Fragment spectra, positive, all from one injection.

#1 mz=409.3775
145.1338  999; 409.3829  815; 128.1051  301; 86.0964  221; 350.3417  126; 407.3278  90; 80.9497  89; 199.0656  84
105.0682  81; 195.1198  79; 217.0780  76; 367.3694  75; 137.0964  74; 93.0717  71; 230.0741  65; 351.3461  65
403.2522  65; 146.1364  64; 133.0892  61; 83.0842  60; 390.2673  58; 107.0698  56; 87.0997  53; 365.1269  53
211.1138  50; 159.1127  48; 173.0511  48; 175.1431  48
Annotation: Small ions: 145.1338 C7H17N2O+, 137.0964 C9H13O+, 107.0698 C4H11O3+, 86.0964 C5H12N+. No formula scored well. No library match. tR 6.6 min.

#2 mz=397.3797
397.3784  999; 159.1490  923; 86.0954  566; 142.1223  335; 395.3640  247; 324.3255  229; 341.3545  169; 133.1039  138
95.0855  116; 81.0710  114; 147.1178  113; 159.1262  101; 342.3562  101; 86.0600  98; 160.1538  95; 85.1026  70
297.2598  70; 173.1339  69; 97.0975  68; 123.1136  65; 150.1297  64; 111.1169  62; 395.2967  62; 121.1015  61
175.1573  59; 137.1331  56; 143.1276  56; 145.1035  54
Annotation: Small ions: 159.1490 C8H19N2O+, 142.1223 C8H16NO+, 121.1015 C9H13+, 111.1169 C8H15+, 95.0855 C7H11+, 86.0600 C4H8NO+. No formula scored well. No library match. tR 6.7 min.

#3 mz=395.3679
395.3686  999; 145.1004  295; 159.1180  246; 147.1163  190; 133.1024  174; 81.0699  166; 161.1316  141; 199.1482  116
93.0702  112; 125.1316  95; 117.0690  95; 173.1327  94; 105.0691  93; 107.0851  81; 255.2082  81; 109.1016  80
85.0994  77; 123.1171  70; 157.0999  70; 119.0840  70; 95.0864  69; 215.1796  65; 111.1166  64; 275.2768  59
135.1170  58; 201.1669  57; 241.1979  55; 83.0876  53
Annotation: Tentative composition C29H47+. Confidence 0.88. tR 6.7 min.
Possible structures (probability): Ikshusterol, CCC(CCC(C)C1CCC2C3C(O)C=C4CC(O)CCC4(C)C3CCC12C)C(C)C as [M+H-2H2O]+: 0.19; Stigmast-4-ene-3,6-diol, CCC(CCC(C)C1CCC2C3CC(O)C4=CC(O)CCC4(C)C3CCC12C)C(C)C as [M+H-2H2O]+: 0.04; CCC(CCC(C)C1CCC2C3C=CC4=CC=CCC4(C)C3CCC12C)C(C)C as [M+H]+: 0.04; other: 0.73
Annotated peaks: m/z 81.0699 C6H9+; m/z 93.0702 C7H9+; m/z 105.0691 C8H9+; m/z 107.0851 C8H11+; m/z 109.1016 C8H13+; m/z 111.1166 C8H15+; m/z 117.0690 C9H9+; m/z 123.1171 C9H15+; m/z 125.1316 C9H17+; m/z 135.1170 C10H15+; m/z 145.1004 C11H13+; m/z 147.1163 C11H15+; m/z 161.1316 C12H17+; m/z 173.1327 C13H17+; m/z 199.1482 C15H19+; m/z 215.1796 C16H23+; m/z 395.3686 C29H47+ precursor

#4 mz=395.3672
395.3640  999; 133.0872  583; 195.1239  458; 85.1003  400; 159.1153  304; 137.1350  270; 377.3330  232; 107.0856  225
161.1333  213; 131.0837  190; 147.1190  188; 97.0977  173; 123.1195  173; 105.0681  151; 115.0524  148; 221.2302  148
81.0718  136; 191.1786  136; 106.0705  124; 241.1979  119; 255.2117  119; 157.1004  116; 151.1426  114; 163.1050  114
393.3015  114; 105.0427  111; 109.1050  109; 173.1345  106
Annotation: Small ions: 107.0856 C8H11+. No formula scored well. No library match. tR 6.6 min.

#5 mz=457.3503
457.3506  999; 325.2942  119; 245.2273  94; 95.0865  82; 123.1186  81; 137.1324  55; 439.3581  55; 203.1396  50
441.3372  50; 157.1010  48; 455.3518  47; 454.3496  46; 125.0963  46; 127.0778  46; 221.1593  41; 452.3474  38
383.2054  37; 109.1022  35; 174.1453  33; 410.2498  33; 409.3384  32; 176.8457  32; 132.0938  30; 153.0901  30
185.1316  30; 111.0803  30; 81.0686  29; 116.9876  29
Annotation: Small ions: 157.1010 C12H13+, 137.1324 C10H17+, 125.0963 C8H13O+, 111.0803 C7H11O+. No formula scored well. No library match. tR 6.7 min.

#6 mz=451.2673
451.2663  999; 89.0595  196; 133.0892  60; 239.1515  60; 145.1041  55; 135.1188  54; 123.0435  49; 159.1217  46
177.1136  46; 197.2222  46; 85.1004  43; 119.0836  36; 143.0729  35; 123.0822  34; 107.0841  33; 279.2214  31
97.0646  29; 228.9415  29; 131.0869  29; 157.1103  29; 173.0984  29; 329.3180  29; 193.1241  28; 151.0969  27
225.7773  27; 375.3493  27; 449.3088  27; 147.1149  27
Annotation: Tentative composition C23H40NaO7+. tR 6.7 min.

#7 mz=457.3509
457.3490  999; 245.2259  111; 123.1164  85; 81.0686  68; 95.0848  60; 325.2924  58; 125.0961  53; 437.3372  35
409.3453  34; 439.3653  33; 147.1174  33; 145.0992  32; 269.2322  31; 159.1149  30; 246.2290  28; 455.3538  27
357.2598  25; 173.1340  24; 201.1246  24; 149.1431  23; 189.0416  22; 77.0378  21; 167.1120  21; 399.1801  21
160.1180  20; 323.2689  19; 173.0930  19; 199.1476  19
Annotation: Precursor loses CH4S to 409.3453. Small ions: 125.0961 C8H13O+, 123.1164 C9H15+. No formula scored well. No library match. tR 6.7 min.

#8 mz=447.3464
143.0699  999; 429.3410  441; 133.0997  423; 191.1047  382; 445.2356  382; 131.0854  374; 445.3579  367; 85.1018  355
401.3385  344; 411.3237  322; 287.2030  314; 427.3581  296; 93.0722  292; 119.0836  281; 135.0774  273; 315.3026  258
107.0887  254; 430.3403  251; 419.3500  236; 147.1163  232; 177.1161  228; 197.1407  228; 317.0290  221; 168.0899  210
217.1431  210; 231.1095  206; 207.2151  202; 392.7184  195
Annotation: Tentative composition C28H47O4+. This scan alone may not settle the call. Some main peaks are unassigned, so the spectrum may be mixed. tR 6.6 min.

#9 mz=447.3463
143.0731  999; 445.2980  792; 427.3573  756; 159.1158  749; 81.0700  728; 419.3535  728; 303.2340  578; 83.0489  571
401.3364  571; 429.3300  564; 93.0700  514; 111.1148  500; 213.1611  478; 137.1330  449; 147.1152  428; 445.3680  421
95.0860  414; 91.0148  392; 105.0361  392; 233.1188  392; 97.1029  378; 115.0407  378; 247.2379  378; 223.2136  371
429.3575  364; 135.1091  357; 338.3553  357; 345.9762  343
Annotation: Tentative composition C28H47O4+. This scan alone may not settle the call. Some main peaks are unassigned, so the spectrum may be mixed. tR 6.6 min.

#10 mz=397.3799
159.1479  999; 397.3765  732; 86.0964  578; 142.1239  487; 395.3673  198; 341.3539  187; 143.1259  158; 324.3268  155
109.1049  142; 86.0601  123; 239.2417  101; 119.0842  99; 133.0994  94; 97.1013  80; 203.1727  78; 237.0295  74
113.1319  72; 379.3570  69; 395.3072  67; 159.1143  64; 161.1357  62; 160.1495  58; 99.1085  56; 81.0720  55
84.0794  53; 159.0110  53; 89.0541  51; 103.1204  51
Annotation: Small ions: 113.1319 C8H17+, 97.1013 C7H13+, 86.0964 C5H12N+, 86.0601 C4H8NO+. No formula scored well. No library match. tR 6.7 min.

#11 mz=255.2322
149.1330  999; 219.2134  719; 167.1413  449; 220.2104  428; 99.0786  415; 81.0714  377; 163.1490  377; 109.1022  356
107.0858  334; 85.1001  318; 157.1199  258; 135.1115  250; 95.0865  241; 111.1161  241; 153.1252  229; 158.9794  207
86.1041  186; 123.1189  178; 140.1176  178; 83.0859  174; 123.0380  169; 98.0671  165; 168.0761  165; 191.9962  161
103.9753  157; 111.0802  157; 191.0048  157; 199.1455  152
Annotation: The ion is C16H31O2+. Some main peaks are unassigned, so the spectrum may be mixed. tR 6.7 min.

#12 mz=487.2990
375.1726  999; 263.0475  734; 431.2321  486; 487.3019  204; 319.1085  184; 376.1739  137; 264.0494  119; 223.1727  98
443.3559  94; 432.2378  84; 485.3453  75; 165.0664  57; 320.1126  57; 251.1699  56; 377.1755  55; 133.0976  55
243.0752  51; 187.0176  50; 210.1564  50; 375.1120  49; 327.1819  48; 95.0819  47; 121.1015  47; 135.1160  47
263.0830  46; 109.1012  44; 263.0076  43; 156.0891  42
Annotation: The ion is C29H44O4P+. This scan alone may not settle the call. tR 6.7 min.

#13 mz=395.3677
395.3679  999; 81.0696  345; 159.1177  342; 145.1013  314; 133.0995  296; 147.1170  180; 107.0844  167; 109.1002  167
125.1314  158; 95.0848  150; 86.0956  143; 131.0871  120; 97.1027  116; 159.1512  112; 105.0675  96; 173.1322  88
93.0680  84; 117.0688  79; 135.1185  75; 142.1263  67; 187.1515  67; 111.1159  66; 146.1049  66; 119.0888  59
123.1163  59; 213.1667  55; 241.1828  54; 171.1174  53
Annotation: Small ions: 173.1322 C13H17+, 147.1170 C11H15+, 145.1013 C11H13+, 123.1163 C9H15+, 81.0696 C6H9+. No formula scored well. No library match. tR 6.7 min.

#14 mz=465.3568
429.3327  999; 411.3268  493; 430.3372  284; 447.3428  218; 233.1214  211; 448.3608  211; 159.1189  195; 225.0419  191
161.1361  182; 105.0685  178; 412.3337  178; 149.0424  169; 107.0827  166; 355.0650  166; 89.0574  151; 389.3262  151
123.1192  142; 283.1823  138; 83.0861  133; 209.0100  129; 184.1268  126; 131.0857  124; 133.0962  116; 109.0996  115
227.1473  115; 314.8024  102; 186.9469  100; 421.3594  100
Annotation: The ion is C28H49O5+. This scan alone may not settle the call. Some main peaks are unassigned, so the spectrum may be mixed. tR 6.6 min.

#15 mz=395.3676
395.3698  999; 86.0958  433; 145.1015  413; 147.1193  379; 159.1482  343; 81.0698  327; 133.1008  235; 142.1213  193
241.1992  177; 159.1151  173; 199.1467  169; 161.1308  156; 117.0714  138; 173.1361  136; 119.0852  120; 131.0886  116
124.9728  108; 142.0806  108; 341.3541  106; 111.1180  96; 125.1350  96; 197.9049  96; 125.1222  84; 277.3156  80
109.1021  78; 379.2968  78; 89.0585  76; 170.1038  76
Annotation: Small ions: 170.1038 C6H12N5O+, 145.1015 C11H13+, 133.1008 C10H13+, 119.0852 C9H11+, 86.0958 C5H12N+, 81.0698 C6H9+. No formula scored well. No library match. tR 6.7 min.

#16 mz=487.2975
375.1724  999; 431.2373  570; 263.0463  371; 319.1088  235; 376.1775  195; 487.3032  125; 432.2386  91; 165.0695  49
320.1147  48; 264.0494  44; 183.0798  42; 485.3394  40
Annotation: [M+H]+ of C29H43O4P; best candidate, uncertain: CC(C)(C)c1cc2c(c(C(C)(C)C)c1)OP(=O)(O)Oc1c(cc(C(C)(C)C)cc1C(C)(C)C)C2. Class: Organic phosphoric acids and derivatives. Confidence 0.55. tR 6.7 min.
Possible structures for C29H43O4P [M+H]+ (probability): CC(C)(C)c1cc2c(c(C(C)(C)C)c1)OP(=O)(O)Oc1c(cc(C(C)(C)C)cc1C(C)(C)C)C2: 0.55; COP1(=O)Oc2c(cc(C(C)(C)C)cc2C(C)(C)C)-c2cc(C(C)(C)C)cc(C(C)(C)C)c2O1: 0.03; CC(C)(C)c1cc(C(C)(C)C)c2cc1Cc1cc(c(C(C)(C)C)cc1C(C)(C)C)OP(=O)(O)O2: 0.03; other: 0.39
Annotated peaks: m/z 165.0695 C13H9+; m/z 183.0798 C13H11O+; m/z 263.0463 C13H12O4P+; m/z 319.1088 C17H20O4P+; m/z 375.1724 C21H28O4P+

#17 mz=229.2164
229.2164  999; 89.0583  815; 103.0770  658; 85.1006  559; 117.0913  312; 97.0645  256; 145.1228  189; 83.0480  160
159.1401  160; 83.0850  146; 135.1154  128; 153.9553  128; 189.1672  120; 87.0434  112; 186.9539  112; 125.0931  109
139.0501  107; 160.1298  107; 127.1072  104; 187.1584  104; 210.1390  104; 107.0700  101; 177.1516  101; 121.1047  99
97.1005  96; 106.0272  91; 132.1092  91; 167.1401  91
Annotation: The ion is C14H29O2+. tR 6.5 min.

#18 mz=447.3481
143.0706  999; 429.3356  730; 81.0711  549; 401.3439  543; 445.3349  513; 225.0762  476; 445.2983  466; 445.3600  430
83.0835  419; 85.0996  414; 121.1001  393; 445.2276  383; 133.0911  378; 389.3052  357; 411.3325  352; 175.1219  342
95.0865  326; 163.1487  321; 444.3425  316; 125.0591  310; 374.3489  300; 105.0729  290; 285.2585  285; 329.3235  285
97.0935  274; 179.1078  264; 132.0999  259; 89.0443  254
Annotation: Tentative composition C28H47O4+. Some main peaks are unassigned, so the spectrum may be mixed. tR 6.7 min.

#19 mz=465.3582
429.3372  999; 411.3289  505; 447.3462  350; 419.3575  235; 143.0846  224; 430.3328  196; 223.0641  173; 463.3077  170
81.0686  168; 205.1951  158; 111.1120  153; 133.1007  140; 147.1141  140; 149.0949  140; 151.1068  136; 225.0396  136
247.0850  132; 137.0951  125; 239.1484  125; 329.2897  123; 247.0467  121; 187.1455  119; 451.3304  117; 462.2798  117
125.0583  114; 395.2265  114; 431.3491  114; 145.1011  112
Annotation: The ion is C28H49O5+. tR 6.6 min.

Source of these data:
Species: Homo sapiens
Acquired on: maXis
Preparation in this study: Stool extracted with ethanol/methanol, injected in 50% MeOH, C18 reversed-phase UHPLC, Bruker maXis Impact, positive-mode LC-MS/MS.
Study design: Fecal metabolomics of infants sampled at two time points, with some infants classed by rotavirus vaccine response. The design allows comparison of time points and of responders versus non-responders.
This injection: recent antibiotic use: <1 month; material: stool; extract: ethanol extraction
Title: CMI - UVA Fecal Metabolomics 10.11.2018
